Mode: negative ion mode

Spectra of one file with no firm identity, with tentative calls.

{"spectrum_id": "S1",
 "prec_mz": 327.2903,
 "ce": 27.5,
 "data": [[59.014,100,"C2H3O2-"],[327.290,83,"C20H39O3- (precursor)"]]}
-> Likely formula C20H40O3 ([M-H]-, ion C20H39O3-).

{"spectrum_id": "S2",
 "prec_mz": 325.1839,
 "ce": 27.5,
 "data": [[119.051,2],[183.012,50,"C8H7O3S- (C10H22 lost)"],[184.019,5],[197.027,3,"C9H9O3S- (C9H20 lost)"],[216.010,2],[325.184,100,"C18H29O3S- (precursor)"]]}
-> Tentatively 4-dodecan-6-ylbenzenesulfonic acid, CCCCCCC(CCCCC)c1ccc(S(=O)(=O)O)cc1 or a related isomer (C18H30O3S, [M-H]-). Likely class: Benzene and substituted derivatives.
Candidates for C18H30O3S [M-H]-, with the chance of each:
- 4-dodecan-3-ylbenzenesulfonic acid, CCCCCCCCCC(CC)c1ccc(S(=O)(=O)O)cc1: 0.30
- 4-dodecan-2-ylbenzenesulfonic acid, CCCCCCCCCCC(C)c1ccc(S(=O)(=O)O)cc1: 0.09
- 4-dodecan-6-ylbenzenesulfonic acid, CCCCCCC(CCCCC)c1ccc(S(=O)(=O)O)cc1: 0.03
- 4-(4,6,8-trimethylnonan-3-yl)benzenesulfonic acid, CCC(c1ccc(S(=O)(=O)O)cc1)C(C)CC(C)CC(C)C: 0.03
- none of these: 0.55

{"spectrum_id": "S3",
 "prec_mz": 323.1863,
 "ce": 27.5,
 "data": [[57.034,9,"C3H5O-"],[59.014,14,"C2H3O2-"],[71.050,11,"C4H7O-"],[81.035,6,"C5H5O-"],[83.014,14,"C4H3O2-"],[83.050,11,"C5H7O-"],[95.050,25,"C6H7O-"],[97.029,5,"C5H5O2-"],[97.066,15,"C6H9O-"],[109.066,6,"C7H9O-"],[123.082,7,"C8H11O-"],[125.097,22,"C8H13O- (C10H14O4 lost)"],[135.082,12,"C9H11O- (C9H16O4 lost)"],[149.097,6,"C10H13O- (C8H14O4 lost)"],[163.113,8,"C11H15O- (C7H12O4 lost)"],[165.128,5,"C11H17O- (C7H10O4 lost)"],[171.103,5,"C9H15O3- (C9H12O2 lost)"],[185.118,18,"C10H17O3- (C8H10O2 lost)"],[203.144,6],[209.118,100,"C12H17O3- (C6H10O2 lost)"],[210.121,8],[237.150,37,"C14H21O3- (C4H6O2 lost)"],[243.174,6],[247.133,7],[265.144,18,"C15H21O4- (C3H6O lost)"],[287.166,16,"C18H23O3- (2 H2O lost)"],[305.175,23,"C18H25O4- (H2O lost)"],[323.186,28,"C18H27O5- (precursor)"]]}
-> A weak lead: FA 18:4;O3, C18H28O5, [M-H]-.

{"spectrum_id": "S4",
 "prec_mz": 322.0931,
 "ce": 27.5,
 "data": [[59.014,7,"C2H3O2-"],[69.034,4],[102.056,13,"C4H8NO2-"],[117.034,4,"C8H5O-"],[128.035,27,"C5H6NO3- (C10H10O4 lost)"],[131.050,4,"C9H7O- (C6H9NO6 lost)"],[134.037,100,"C8H6O2-•"],[146.046,43,"C5H8NO4- (C10H8O3 lost)"],[147.045,8,"C9H7O2- (C6H9NO5 lost)"],[149.061,43,"C9H9O2- (C6H7NO5 lost)"],[150.064,4],[159.045,9,"C10H7O2- (C5H9NO5 lost)"],[160.016,8],[161.024,6,"C9H5O3- (C6H11NO4 lost)"],[174.032,8],[175.040,38,"C10H7O3- (C5H9NO4 lost)"],[177.056,7,"C10H9O3- (C5H7NO4 lost)"],[193.051,23,"C10H9O4- (C5H7NO3 lost)"],[202.027,5],[203.035,40,"C11H7O4- (C4H9NO3 lost)"],[217.050,8,"C12H9O4- (C3H7NO3 lost)"],[232.098,8,"C13H14NO3- (C2H2O4 lost)"],[247.025,12,"C12H7O6- (C3H9NO lost)"],[278.100,4],[279.051,7,"C13H11O7- (C2H5N lost)"],[304.083,15,"C15H14NO6- (H2O lost)"],[322.093,49,"C15H16NO7- (precursor)"]]}
-> Tentatively COc1cc(C=CC(=O)NC(CCC(=O)O)C(=O)O)ccc1O (C15H17NO7, [M-H]-). Likely class: Carboxylic acids and derivatives.
Candidates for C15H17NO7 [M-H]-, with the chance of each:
- COc1cc(C=CC(=O)NC(CCC(=O)O)C(=O)O)ccc1O: 0.60
- none of these: 0.40

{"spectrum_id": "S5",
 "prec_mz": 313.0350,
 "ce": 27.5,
 "data": [[65.003,6,"C4HO-"],[157.029,8],[158.037,7],[170.038,7],[171.045,17],[186.032,9,"C11H6O3-•"],[187.040,12],[197.025,7],[198.032,25],[199.040,16,"C12H7O3- (C4H2O4 lost)"],[200.011,11],[213.019,7],[214.027,16],[215.035,11,"C12H7O4- (C4H2O3 lost)"],[226.027,13],[227.035,25,"C13H7O4- (C3H2O3 lost)"],[241.014,9],[242.022,13],[243.030,20,"C13H7O5- (C3H2O2 lost)"],[255.030,22],[269.009,9],[270.017,70],[271.024,41],[285.040,31,"C15H9O6- (CO lost)"],[298.012,57],[298.048,6],[299.019,41],[313.035,100,"C16H9O7- (precursor)"]]}
-> Likely formula C16H10O7 ([M-H]-, ion C16H9O7-).
Candidates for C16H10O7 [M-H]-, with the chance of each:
- Wedelolactone, COc1cc(O)c2c(c1)oc(=O)c1c3cc(O)c(O)cc3oc21: 0.45
- none of these: 0.55

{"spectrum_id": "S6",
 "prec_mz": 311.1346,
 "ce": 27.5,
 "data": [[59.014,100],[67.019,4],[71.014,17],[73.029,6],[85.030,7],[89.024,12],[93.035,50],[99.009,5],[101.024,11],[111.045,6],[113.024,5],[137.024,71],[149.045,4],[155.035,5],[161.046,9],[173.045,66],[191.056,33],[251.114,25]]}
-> Mass differences fit C2H4O2 to 251.114. Low-mass fragments fit 161.046 C6H9O5-, 111.045 C6H7O2-, 101.024 C4H5O3-, 99.009 C4H3O3-, 93.035 C6H5O-, 89.024 C3H5O3-, 85.030 C4H5O2-, 73.029 C3H5O2-, 71.014 C3H3O2-, 59.014 C2H3O2-.

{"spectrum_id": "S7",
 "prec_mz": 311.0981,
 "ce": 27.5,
 "data": [[59.014,19,"C2H3O2-"],[71.014,13,"C3H3O2-"],[73.029,8,"C3H5O2-"],[89.024,25,"C3H5O3-"],[93.035,40,"C6H5O-"],[99.009,9,"C4H3O3-"],[101.024,12,"C4H5O3-"],[131.035,4],[137.024,100,"C7H5O3- (C4H14O7 lost)"],[138.028,4],[149.046,9,"C5H9O5- (C6H10O5 lost)"],[173.045,17,"C7H9O5- (C4H10O5 lost)"],[191.056,7,"C7H11O6- (C4H8O4 lost)"]]}
-> Likely formula C11H20O10 ([M-H]-, ion C11H19O10-).

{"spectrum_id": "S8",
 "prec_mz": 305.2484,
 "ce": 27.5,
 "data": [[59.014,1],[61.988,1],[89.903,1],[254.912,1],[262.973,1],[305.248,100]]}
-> Tentative composition C20H33O2-.
